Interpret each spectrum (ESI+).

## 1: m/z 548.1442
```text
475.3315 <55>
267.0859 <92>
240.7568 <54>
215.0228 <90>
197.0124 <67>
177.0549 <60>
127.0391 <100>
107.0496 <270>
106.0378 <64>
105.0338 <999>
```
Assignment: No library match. No confident formula. By mass alone: 127.0391 C6H7O3+, 107.0496 C7H7O+. Retention time: 5.3 min.

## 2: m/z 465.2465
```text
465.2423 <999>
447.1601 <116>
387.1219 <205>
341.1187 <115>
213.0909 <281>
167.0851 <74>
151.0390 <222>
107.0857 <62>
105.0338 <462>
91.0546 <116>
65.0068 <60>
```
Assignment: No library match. Tentative formulas, best first: C25H37O8+ 0.08. By mass alone: 107.0857 C8H11+, 91.0546 C7H7+. Often a marker: 91.0546 (benzyl or tropylium); isomers are possible. Retention time: 5.3 min.

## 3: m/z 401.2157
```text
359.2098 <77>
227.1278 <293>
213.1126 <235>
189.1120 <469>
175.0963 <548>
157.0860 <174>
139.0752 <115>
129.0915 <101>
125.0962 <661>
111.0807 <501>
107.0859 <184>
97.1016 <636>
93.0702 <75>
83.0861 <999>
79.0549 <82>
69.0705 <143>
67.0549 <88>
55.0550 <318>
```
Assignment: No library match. Tentative formulas, best first: C20H33O8+ 0.56. If right, neutral C20H32O8, [M+H]+. Under C20H33O8+: fragments: 227.1278 C12H19O4+, 213.1126 C11H17O4+, 189.1120 C9H17O4+, 175.0963 C8H15O4+, 157.0860 C8H13O3+, 139.0752 C8H11O2+, 129.0915 C7H13O2+, 125.0962 C8H13O+, 111.0807 C7H11O+, 107.0859 C8H11+, 97.1016 C7H13+, 93.0702 C7H9+, 83.0861 C6H11+, 79.0549 C6H7+, 69.0705 C5H9+, 67.0549 C5H7+, 55.0550 C4H7+. Retention time: 5.4 min.

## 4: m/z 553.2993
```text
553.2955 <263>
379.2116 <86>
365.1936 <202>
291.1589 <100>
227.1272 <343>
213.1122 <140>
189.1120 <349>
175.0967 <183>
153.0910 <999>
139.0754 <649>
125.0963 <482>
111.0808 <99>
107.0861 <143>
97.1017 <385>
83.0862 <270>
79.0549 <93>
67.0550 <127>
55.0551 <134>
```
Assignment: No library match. No confident formula. By mass alone: 125.0963 C8H13O+, 111.0808 C7H11O+, 107.0861 C8H11+, 97.1017 C7H13+, 83.0862 C6H11+, 79.0549 C6H7+. Retention time: 5.4 min.

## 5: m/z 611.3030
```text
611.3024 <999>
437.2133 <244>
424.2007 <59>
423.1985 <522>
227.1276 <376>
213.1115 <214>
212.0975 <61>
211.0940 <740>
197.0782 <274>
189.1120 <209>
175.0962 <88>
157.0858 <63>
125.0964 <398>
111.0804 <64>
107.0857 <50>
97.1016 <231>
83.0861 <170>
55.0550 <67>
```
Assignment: Tentative composition C29H48NaO12+. Retention time: 5.4 min.
Peak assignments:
m/z 611.3024 C29H48NaO12+ (precursor)
m/z 227.1276 C12H19O4+
m/z 211.0940 C9H16NaO4+
m/z 197.0782 C8H14NaO4+
m/z 189.1120 C9H17O4+
m/z 175.0962 C8H15O4+
m/z 157.0858 C8H13O3+
m/z 125.0964 C8H13O+
m/z 111.0804 C7H11O+
m/z 107.0857 C8H11+
m/z 97.1016 C7H13+
m/z 83.0861 C6H11+
m/z 55.0550 C4H7+

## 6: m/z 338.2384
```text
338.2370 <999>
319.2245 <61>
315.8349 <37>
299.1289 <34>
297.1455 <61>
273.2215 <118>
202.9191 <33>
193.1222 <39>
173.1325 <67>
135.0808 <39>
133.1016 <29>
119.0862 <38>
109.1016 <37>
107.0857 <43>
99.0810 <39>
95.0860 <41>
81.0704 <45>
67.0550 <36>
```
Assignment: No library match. No confident formula. By mass alone: 135.0808 C9H11O+, 133.1016 C10H13+, 119.0862 C9H11+, 109.1016 C8H13+, 107.0857 C8H11+, 99.0810 C6H11O+, 95.0860 C7H11+, 81.0704 C6H9+. Retention time: 5.4 min.

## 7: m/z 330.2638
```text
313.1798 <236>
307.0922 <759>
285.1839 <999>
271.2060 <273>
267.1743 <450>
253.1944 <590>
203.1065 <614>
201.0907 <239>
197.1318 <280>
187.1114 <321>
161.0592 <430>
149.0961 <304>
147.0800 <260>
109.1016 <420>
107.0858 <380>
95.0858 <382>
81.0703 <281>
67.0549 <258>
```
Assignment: Tentative composition C18H36NO4+. Retention time: 5.5 min.

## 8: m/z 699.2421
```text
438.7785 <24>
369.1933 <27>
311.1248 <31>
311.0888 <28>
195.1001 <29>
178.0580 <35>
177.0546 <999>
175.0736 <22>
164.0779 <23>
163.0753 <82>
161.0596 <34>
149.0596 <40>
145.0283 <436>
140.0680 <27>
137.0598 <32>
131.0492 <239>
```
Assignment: Tentative composition C39H39O12+. Confidence 0.66. Retention time: 5.5 min.
Peak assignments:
m/z 177.0546 C10H9O3+
m/z 163.0753 C10H11O2+
m/z 149.0596 C9H9O2+
m/z 145.0283 C9H5O2+
m/z 131.0492 C9H7O+

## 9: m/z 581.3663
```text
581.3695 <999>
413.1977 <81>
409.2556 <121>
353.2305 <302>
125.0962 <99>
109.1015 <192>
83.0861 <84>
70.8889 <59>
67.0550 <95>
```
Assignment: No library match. No confident formula. By mass alone: 125.0962 C8H13O+, 109.1015 C8H13+, 83.0861 C6H11+. Retention time: 5.5 min.

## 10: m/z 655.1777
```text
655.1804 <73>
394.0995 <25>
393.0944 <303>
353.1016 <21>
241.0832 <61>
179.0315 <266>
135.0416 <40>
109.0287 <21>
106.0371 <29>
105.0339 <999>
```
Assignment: Likely formula C34H32O12 ([M+Na]+, ion C34H32NaO12+). Confidence 0.79. Retention time: 5.5 min.
Peak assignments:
m/z 655.1804 C34H32NaO12+ (precursor)
m/z 393.0944 C20H18NaO7+
m/z 241.0832 C13H14NaO3+
m/z 179.0315 C7H8NaO4+
m/z 105.0339 C7H5O+

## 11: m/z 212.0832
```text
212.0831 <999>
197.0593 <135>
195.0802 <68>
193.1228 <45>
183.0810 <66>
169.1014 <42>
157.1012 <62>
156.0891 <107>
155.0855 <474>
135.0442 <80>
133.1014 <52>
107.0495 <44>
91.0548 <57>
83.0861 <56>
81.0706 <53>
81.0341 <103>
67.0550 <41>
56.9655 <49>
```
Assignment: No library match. No confident formula. By mass alone: 155.0855 C12H11+, 133.1014 C10H13+, 107.0495 C7H7O+, 91.0548 C7H7+, 83.0861 C6H11+, 81.0706 C6H9+, 81.0341 C5H5O+. Retention time: 5.5 min.

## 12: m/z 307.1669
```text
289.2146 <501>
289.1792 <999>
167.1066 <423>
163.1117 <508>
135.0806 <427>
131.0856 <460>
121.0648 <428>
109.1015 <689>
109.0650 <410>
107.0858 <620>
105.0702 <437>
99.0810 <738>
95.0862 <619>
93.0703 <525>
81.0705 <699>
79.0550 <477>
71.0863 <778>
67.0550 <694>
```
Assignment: Tentative composition C19H24NaO2+. This ion alone may not settle the call. Confidence 0.86. Retention time: 5.5 min.
Peak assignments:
m/z 167.1066 C10H15O2+
m/z 163.1117 C11H15O+
m/z 135.0806 C9H11O+
m/z 131.0856 C10H11+
m/z 121.0648 C8H9O+
m/z 109.1015 C8H13+
m/z 109.0650 C7H9O+
m/z 107.0858 C8H11+
m/z 105.0702 C8H9+
m/z 99.0810 C6H11O+
m/z 95.0862 C7H11+
m/z 93.0703 C7H9+
m/z 81.0705 C6H9+
m/z 79.0550 C6H7+
m/z 71.0863 C5H11+
m/z 67.0550 C5H7+

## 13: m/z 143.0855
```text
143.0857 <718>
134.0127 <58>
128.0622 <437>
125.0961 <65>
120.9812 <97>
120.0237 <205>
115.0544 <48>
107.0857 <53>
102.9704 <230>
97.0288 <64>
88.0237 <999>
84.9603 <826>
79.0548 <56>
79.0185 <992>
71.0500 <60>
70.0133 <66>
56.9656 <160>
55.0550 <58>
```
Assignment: Tentative composition C11H11+. The call may need more than this one scan. Much of the strong signal is not assigned to this ion. Retention time: 5.5 min.

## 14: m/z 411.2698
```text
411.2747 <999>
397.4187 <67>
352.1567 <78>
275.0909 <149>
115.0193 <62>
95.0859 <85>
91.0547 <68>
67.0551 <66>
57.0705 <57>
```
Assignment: Tentative composition C19H41NO6P+. What was isolated is the M+1 isotope of that ion. Confidence 0.54. Retention time: 5.5 min.

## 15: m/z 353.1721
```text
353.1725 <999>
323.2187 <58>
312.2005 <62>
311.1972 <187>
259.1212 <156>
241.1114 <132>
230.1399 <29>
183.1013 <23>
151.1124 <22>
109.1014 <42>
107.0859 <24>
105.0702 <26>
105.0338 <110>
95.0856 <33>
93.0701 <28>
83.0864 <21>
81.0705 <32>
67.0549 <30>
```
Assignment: The ion is C20H26NaO4+. This ion alone may not settle the call. Retention time: 5.6 min.

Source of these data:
Instrument: Q Exactive
Method: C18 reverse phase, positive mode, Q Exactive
Run type: blank
Project: ONR Primary - Stool and Plasma
